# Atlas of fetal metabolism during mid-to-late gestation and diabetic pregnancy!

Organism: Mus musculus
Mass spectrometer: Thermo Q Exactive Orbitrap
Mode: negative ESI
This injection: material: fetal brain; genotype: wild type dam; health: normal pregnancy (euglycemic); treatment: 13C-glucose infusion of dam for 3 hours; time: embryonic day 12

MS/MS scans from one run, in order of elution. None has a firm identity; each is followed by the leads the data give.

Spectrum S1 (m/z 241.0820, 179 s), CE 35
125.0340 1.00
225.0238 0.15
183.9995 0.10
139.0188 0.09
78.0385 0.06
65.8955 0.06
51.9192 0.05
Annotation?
Tentative composition C10H13N2O5-. The spectrum may be mixed.

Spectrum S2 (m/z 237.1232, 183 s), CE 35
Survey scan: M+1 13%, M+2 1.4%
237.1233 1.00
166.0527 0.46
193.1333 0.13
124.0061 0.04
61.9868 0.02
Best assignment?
Tentative composition C12H17N2O3-. This scan alone may not settle the call.

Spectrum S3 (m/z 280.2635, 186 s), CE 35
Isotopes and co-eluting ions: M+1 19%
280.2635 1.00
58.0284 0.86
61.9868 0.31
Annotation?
Composition C18H34NO-; not identified further.

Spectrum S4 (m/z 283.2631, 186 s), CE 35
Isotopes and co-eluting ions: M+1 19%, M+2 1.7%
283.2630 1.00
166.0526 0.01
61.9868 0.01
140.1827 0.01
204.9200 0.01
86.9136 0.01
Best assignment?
Tentative composition C18H35O2-.

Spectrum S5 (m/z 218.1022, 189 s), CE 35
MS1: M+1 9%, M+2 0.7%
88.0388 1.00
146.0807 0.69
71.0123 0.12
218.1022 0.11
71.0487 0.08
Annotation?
Composition C9H16NO5-; not identified further.

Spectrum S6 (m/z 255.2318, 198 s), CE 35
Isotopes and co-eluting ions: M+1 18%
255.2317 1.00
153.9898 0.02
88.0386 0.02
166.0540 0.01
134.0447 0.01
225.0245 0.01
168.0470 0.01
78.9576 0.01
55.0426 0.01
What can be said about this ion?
Composition C16H31O2-; not identified further.

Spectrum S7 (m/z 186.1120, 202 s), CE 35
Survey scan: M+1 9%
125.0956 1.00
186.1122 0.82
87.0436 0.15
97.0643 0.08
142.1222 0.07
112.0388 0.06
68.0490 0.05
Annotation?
Composition C9H16NO3-; not identified further. This scan alone may not settle the call. Some main peaks are unassigned, so the spectrum may be mixed.

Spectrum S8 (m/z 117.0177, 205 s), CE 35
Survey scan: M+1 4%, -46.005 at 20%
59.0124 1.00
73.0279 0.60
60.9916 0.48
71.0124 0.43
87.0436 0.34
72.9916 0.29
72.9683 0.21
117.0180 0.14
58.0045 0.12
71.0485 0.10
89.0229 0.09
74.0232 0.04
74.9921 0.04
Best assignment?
Losses from the precursor: CO2 to 73.0279, CH2O2 to 71.0124. Formula: undetermined. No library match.
